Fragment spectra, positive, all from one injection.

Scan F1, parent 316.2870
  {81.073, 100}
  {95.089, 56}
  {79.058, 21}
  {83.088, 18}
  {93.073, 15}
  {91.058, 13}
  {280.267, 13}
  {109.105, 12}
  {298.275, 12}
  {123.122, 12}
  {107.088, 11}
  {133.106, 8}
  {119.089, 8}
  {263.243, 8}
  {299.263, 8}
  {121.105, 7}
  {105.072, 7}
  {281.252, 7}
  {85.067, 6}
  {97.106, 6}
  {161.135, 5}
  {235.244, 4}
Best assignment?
Mass differences fit H2O to 298.275, 2 H2O to 280.267. The ion is C18H38NO3+. This scan alone may not settle the call. Much of the strong signal is not assigned to this ion. Observed at 2.7 min.

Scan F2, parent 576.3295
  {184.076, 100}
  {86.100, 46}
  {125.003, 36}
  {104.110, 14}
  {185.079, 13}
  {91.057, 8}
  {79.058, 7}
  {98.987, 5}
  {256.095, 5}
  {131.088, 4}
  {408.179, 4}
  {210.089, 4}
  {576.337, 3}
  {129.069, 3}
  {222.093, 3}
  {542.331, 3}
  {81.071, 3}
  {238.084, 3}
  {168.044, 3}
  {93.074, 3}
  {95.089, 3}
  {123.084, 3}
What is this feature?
Ion C28H51NO9P+, likely [M+H]+ of C28H50NO9P; structure open. Likely class: Glycerophospholipids. Observed at 2.7 min.

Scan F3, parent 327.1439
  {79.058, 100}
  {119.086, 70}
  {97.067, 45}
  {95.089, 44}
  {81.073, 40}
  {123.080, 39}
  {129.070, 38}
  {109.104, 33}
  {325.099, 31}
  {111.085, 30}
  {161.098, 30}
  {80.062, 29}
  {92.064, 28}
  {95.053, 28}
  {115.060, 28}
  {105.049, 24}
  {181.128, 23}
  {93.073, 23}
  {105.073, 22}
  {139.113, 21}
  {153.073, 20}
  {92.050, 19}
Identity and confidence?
Best ion formula, uncertain: C20H20N2NaO+. This ion alone may not settle the call. Much of the strong signal is not assigned to this ion. Observed at 2.6 min.

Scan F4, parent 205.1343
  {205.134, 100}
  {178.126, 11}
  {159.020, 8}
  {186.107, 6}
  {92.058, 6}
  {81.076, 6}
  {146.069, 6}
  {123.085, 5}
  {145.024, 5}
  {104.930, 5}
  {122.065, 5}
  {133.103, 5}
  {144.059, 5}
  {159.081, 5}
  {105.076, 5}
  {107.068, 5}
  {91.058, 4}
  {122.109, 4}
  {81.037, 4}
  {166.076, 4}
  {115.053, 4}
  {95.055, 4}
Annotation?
Best ion formula, uncertain: C12H17N2O+. This scan alone may not settle the call. Observed at 2.5 min.

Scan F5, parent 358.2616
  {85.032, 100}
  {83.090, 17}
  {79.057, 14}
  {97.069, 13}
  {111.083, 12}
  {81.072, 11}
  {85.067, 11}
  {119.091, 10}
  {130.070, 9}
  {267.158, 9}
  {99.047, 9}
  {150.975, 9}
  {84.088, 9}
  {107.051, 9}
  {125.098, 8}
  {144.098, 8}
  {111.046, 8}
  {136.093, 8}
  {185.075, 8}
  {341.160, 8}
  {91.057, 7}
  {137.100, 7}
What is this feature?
Best ion formula, uncertain: C19H36NO5+. This scan alone may not settle the call. Much of the strong signal is not assigned to this ion. Observed at 2.5 min.

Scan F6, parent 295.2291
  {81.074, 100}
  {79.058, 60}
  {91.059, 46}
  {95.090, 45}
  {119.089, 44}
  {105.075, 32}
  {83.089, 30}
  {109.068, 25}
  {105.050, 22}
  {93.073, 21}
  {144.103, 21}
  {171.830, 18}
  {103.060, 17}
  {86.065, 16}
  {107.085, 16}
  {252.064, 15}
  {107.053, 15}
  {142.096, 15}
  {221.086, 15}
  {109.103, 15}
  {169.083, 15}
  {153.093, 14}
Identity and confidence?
Best ion formula, uncertain: C18H31O3+. Much of the strong signal is not assigned to this ion. Observed at 2.7 min.

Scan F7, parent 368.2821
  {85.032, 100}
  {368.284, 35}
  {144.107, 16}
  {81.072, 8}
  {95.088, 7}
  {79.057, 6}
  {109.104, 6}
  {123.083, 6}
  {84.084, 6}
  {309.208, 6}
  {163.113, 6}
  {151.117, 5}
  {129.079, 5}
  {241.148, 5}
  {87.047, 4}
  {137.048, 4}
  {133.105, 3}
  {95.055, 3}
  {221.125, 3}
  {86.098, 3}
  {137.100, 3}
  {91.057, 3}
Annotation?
Best ion formula, uncertain: C21H38NO4+. This scan alone may not settle the call. Much of the strong signal is not assigned to this ion. Observed at 2.6 min.

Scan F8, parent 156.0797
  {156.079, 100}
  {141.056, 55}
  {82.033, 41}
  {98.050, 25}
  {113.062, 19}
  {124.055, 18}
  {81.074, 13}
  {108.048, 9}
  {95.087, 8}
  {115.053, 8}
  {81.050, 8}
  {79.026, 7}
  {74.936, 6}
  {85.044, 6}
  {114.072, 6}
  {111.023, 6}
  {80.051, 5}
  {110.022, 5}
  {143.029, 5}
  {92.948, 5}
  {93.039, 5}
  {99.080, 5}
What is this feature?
No formula scored well. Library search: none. Observed at 2.5 min.

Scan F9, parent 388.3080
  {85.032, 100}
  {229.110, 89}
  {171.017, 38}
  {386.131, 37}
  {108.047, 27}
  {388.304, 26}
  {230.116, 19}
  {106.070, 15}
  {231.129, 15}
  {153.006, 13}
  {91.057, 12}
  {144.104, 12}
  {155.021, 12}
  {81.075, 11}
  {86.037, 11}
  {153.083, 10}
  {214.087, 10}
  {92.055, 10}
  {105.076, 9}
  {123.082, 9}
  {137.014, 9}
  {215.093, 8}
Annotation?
Best ion formula, uncertain: C21H42NO5+. This scan alone may not settle the call. Much of the strong signal is not assigned to this ion. Observed at 2.7 min.

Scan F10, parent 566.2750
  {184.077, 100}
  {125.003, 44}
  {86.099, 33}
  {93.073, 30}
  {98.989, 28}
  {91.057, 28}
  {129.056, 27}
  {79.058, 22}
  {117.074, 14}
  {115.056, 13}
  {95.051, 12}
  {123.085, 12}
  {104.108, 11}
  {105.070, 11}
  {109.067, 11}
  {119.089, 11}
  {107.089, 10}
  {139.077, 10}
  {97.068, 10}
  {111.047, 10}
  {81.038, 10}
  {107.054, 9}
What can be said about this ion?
No formula scored well. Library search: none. Observed at 2.5 min.

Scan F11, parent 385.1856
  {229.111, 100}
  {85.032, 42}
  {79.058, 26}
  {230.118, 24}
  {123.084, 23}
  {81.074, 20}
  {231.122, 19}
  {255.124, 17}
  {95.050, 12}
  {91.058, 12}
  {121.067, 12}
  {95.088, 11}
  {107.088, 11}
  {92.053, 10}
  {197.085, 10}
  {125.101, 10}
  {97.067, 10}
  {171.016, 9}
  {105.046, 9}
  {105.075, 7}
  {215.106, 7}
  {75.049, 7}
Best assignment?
Best ion formula, uncertain: C17H30NaO8+. This ion alone may not settle the call. Much of the strong signal is not assigned to this ion. Observed at 2.6 min.

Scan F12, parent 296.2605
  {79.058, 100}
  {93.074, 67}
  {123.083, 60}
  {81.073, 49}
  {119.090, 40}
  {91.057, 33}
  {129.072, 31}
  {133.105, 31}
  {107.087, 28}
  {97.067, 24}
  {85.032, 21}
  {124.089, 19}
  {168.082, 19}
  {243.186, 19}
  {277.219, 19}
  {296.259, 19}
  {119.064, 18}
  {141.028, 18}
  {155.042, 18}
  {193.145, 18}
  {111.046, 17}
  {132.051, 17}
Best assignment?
Best ion formula, uncertain: C18H34NO2+. Much of the strong signal is not assigned to this ion. Observed at 2.6 min.

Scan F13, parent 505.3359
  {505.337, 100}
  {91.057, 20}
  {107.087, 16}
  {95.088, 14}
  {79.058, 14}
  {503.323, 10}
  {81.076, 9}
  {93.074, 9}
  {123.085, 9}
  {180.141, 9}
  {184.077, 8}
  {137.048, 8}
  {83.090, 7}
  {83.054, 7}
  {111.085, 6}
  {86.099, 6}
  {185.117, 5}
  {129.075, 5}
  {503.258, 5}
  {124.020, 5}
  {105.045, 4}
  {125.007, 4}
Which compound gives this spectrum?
No formula scored well. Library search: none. Observed at 2.6 min.

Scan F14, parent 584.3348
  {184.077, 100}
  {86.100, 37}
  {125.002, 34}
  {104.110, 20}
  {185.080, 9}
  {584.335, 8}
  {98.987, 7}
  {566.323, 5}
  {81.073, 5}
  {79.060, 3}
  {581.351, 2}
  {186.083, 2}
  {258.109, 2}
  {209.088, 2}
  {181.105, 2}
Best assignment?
Tentatively the lipid LPC 22:6;O (C30H50NO8P, [M+H]+). Observed at 2.7 min.

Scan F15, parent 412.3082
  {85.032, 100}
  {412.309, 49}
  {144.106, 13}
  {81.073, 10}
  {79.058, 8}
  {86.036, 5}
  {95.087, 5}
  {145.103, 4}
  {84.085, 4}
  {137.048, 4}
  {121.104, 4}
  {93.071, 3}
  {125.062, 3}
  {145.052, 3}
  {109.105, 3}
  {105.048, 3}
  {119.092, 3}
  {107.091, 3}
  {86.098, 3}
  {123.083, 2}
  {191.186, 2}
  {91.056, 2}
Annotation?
The ion is C23H42NO5+. This scan alone may not settle the call. Much of the strong signal is not assigned to this ion. Observed at 2.6 min.

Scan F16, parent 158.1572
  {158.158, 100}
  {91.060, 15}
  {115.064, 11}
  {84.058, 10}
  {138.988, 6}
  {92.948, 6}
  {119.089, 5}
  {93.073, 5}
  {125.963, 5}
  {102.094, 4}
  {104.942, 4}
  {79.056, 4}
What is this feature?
Mass differences fit C4H8 to 102.094. No formula scored well. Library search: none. Observed at 2.7 min.

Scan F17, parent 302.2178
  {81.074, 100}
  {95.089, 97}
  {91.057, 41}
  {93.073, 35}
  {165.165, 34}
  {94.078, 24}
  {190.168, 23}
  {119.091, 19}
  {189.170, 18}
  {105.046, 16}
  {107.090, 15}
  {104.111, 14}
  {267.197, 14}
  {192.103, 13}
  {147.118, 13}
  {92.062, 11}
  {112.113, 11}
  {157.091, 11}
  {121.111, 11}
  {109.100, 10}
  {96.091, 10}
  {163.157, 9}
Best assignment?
No formula scored well. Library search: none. Observed at 2.7 min.

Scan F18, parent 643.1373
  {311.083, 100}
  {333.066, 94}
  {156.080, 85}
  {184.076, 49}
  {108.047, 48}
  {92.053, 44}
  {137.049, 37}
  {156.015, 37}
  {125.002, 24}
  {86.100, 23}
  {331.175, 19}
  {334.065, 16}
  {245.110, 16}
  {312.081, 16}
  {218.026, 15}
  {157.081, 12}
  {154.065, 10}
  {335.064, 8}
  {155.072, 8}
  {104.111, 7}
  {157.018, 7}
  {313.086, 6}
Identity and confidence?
No formula scored well. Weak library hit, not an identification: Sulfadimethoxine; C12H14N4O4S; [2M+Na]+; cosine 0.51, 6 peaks. Observed at 2.5 min.

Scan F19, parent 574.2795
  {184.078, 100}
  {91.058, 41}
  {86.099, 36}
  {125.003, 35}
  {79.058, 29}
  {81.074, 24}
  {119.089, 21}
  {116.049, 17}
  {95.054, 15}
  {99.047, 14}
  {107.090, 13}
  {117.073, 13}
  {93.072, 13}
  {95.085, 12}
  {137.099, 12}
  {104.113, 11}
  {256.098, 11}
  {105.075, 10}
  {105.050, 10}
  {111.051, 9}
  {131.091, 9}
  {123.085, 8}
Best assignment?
Best ion formula, uncertain: C32H39F3NO5+. This scan alone may not settle the call. Observed at 2.8 min.
Possible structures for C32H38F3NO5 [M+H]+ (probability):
CCC=CCC=CCC=CCC=CCC=CCC=CCCC(=O)NCC(=O)Oc1cc(C(F)(F)F)ccc1C(=O)O: 11%
something else: 89%

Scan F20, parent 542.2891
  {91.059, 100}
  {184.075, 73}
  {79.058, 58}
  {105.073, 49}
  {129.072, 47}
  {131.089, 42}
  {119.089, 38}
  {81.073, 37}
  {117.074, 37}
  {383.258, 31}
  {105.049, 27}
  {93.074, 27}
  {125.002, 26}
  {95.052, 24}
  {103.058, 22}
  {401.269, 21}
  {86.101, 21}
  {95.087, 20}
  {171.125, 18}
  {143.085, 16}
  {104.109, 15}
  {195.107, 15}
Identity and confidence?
Mass differences fit C2H8NO4P to 401.269. No formula scored well. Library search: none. Observed at 2.7 min.

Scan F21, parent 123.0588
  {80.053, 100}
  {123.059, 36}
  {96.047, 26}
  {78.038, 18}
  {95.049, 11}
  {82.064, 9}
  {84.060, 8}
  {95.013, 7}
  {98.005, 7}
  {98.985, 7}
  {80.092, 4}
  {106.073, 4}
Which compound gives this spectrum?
Mass differences fit HCN to 96.047, HNCO to 80.053, CH3NO to 78.038. No formula scored well. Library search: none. Observed at 2.7 min.

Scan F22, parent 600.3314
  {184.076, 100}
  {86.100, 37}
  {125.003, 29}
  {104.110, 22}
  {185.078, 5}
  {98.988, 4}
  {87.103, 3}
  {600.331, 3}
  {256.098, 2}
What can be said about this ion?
Ion C30H51NO9P+, likely [M+H]+ of C30H50NO9P; structure open. Observed at 2.7 min.

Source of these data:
Source: Mus musculus
Acquired on: maXis
Material: heart tissue
Health: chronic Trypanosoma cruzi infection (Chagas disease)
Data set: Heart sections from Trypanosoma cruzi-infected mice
